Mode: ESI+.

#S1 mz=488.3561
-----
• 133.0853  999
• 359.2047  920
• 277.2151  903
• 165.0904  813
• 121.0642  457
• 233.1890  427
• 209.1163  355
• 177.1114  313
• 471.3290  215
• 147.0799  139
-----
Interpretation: Small ions: 133.0853 C6H13O3+, 121.0642 C8H9O+. Possible markers: 133.0853 (polyethylene glycol unit). Retention 8.8 min.

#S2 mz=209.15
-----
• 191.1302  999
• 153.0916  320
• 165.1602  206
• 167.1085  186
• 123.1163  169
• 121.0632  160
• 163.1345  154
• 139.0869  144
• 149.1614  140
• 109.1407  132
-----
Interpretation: Not annotated. Retention 9.0 min.

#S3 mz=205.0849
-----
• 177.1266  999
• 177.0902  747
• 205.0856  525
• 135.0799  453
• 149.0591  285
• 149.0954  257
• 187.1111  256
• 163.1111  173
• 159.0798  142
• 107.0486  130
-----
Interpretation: Small ions: 149.0954 C10H13O+, 135.0799 C9H11O+, 107.0486 C7H7O+. Retention 7.9 min.

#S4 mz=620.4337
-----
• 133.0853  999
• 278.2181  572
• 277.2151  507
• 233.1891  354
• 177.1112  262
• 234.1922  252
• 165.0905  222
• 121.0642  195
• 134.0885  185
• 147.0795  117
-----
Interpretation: Small ions: 133.0853 C6H13O3+, 121.0642 C8H9O+. Possible markers: 133.0853 (polyethylene glycol unit). Retention 9.6 min.

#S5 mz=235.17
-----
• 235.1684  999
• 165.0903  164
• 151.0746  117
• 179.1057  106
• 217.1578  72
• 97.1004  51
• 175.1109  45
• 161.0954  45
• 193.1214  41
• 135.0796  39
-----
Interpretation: Small ions: 97.1004 C7H13+. Retention 9.7 min.

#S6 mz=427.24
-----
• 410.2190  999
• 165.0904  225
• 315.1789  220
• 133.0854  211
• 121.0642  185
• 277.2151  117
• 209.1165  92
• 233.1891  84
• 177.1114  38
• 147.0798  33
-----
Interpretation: Small ions: 133.0854 C6H13O3+, 121.0642 C8H9O+. Possible markers: 133.0854 (polyethylene glycol unit). Retention 9.2 min.

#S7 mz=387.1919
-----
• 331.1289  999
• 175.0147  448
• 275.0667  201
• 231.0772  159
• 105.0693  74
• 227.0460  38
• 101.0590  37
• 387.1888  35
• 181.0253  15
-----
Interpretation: Small ions: 105.0693 C8H9+. Retention 9.5 min.

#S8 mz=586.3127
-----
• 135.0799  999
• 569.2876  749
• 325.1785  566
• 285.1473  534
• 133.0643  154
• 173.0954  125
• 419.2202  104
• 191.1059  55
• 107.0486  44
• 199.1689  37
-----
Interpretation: Small ions: 135.0799 C9H11O+. Retention 8.7 min.

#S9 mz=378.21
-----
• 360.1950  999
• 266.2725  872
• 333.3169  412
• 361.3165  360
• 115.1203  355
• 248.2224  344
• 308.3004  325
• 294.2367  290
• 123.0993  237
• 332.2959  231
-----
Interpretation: Unknown. Retention 8.9 min.

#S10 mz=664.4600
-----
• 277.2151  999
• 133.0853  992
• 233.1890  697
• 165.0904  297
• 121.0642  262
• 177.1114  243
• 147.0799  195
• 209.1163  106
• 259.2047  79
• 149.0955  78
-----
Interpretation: Small ions: 149.0955 C10H13O+, 133.0853 C6H13O3+, 121.0642 C8H9O+. Possible markers: 133.0853 (polyethylene glycol unit). Retention 8.3 min.

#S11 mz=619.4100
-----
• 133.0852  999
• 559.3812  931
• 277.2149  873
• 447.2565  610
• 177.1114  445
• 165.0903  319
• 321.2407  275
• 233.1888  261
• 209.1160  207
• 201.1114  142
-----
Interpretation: Small ions: 133.0852 C6H13O3+. Possible markers: 133.0852 (polyethylene glycol unit). Retention 9.1 min.

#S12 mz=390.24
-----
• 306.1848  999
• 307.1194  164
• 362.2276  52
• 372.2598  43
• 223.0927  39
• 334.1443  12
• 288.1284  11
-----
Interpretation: No confident match or formula. Retention 9.7 min.

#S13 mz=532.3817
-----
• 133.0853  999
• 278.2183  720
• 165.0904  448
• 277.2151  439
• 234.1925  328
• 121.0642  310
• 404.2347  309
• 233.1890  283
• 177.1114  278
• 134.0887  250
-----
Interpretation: Small ions: 133.0853 C6H13O3+, 121.0642 C8H9O+. Possible markers: 133.0853 (polyethylene glycol unit). Retention 9.7 min.

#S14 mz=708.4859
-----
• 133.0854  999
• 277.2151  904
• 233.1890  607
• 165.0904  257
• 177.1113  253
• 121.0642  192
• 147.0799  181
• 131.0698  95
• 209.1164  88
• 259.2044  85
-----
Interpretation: Small ions: 133.0854 C6H13O3+, 131.0698 C6H11O3+, 121.0642 C8H9O+. Possible markers: 133.0854 (polyethylene glycol unit). Retention 9.3 min.

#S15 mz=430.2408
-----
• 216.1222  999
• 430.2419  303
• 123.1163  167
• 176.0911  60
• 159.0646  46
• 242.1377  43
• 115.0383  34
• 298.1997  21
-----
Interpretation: Small ions: 123.1163 C9H15+. Retention 8.6 min.

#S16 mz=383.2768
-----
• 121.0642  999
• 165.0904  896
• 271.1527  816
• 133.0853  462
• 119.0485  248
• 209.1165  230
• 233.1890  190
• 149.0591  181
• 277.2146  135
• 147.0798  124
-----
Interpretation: Small ions: 133.0853 C6H13O3+, 121.0642 C8H9O+. Possible markers: 133.0853 (polyethylene glycol unit). Retention 9.4 min.

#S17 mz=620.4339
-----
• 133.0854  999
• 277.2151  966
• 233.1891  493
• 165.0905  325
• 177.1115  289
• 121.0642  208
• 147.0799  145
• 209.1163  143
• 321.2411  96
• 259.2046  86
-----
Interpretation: Small ions: 133.0854 C6H13O3+, 121.0642 C8H9O+. Possible markers: 133.0854 (polyethylene glycol unit). Retention 8.5 min.

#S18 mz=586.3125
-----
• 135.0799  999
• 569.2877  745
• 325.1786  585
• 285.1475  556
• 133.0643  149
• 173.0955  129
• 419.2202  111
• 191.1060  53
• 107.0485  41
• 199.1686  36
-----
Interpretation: Small ions: 135.0799 C9H11O+. Retention 9.8 min.

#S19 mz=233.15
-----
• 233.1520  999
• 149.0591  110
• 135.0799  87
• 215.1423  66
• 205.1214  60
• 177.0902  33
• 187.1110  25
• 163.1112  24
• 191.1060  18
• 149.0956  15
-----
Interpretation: Small ions: 163.1112 C11H15O+. Retention 8.5 min.

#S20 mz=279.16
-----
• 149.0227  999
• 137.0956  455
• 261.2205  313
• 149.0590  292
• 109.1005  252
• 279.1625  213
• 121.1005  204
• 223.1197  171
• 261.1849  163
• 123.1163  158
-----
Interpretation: Small ions: 137.0956 C9H13O+, 123.1163 C9H15+, 121.1005 C9H13+, 109.1005 C8H13+. Retention 9.0 min.

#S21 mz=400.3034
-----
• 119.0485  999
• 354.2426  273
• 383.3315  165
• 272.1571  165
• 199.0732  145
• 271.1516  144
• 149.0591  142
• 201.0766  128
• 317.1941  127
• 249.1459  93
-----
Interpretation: No confident match or formula. Retention 9.6 min.

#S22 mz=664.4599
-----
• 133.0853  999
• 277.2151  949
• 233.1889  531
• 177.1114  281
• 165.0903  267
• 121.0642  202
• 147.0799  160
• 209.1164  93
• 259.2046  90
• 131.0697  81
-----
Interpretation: Small ions: 133.0853 C6H13O3+, 131.0697 C6H11O3+, 121.0642 C8H9O+. Possible markers: 133.0853 (polyethylene glycol unit). Retention 9.3 min.

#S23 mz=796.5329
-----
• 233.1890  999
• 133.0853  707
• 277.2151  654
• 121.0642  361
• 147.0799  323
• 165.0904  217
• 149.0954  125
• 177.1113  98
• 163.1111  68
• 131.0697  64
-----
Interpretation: Small ions: 163.1111 C11H15O+, 149.0954 C10H13O+, 133.0853 C6H13O3+, 131.0697 C6H11O3+, 121.0642 C8H9O+. Possible markers: 133.0853 (polyethylene glycol unit). Retention 8.4 min.

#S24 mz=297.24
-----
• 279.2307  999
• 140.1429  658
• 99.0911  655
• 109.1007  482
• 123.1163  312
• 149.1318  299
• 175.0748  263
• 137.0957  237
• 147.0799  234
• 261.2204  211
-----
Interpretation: Small ions: 149.1318 C11H17+, 123.1163 C9H15+, 109.1007 C8H13+. Retention 9.2 min.

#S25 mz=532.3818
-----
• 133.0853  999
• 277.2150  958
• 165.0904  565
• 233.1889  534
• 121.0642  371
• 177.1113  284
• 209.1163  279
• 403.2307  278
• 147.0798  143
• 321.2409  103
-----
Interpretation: Small ions: 133.0853 C6H13O3+, 121.0642 C8H9O+. Possible markers: 133.0853 (polyethylene glycol unit). Retention 8.6 min.

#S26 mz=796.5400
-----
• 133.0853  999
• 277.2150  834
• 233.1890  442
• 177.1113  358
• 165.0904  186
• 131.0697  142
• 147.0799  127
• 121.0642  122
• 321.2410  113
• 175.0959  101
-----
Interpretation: Small ions: 133.0853 C6H13O3+, 131.0697 C6H11O3+, 121.0642 C8H9O+. Possible markers: 133.0853 (polyethylene glycol unit). Retention 9.4 min.

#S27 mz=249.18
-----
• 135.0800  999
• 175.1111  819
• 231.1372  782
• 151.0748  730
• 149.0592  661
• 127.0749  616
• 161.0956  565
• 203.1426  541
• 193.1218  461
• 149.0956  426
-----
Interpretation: No annotation. Retention 8.2 min.

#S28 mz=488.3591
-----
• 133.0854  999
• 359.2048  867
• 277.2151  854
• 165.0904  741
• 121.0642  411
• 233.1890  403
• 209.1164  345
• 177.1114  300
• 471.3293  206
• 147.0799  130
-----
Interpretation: Small ions: 133.0854 C6H13O3+, 121.0642 C8H9O+. Possible markers: 133.0854 (polyethylene glycol unit). Retention 9.9 min.

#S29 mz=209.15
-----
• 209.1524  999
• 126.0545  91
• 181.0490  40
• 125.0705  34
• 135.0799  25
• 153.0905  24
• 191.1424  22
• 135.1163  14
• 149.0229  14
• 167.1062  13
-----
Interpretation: Small ions: 135.1163 C10H15+, 135.0799 C9H11O+. Retention 7.8 min.

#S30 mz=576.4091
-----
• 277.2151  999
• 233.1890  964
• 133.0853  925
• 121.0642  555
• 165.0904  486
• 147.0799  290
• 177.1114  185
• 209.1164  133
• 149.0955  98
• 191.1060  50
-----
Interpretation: Small ions: 149.0955 C10H13O+, 133.0853 C6H13O3+, 121.0642 C8H9O+. Possible markers: 133.0853 (polyethylene glycol unit). Retention 8.5 min.

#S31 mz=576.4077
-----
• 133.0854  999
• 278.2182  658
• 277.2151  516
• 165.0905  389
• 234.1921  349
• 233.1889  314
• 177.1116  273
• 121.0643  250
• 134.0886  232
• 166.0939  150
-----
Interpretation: Small ions: 133.0854 C6H13O3+, 121.0643 C8H9O+. Possible markers: 133.0854 (polyethylene glycol unit). Retention 9.6 min.

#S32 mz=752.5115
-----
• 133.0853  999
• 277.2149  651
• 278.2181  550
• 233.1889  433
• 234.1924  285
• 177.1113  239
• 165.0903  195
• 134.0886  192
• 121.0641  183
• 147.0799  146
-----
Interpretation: Small ions: 133.0853 C6H13O3+, 121.0641 C8H9O+. Possible markers: 133.0853 (polyethylene glycol unit). Retention 9.0 min.

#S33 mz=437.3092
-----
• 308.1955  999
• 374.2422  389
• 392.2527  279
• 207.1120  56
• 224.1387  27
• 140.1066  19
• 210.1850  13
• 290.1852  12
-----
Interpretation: No annotation. Retention 9.3 min.

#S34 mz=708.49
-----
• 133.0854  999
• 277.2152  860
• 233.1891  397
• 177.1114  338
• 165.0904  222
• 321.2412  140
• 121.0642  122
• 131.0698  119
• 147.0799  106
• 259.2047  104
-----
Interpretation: Small ions: 133.0854 C6H13O3+, 131.0698 C6H11O3+, 121.0642 C8H9O+. Possible markers: 133.0854 (polyethylene glycol unit). Retention 8.3 min.

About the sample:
Species: Homo sapiens
Acquired on: LTQ Orbitrap Velos
Time: 12 h
Extract: MPLEx chloroform phase (lipids)
Method: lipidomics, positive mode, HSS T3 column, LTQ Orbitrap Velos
Treatment: icMERS-CoV infection
Material: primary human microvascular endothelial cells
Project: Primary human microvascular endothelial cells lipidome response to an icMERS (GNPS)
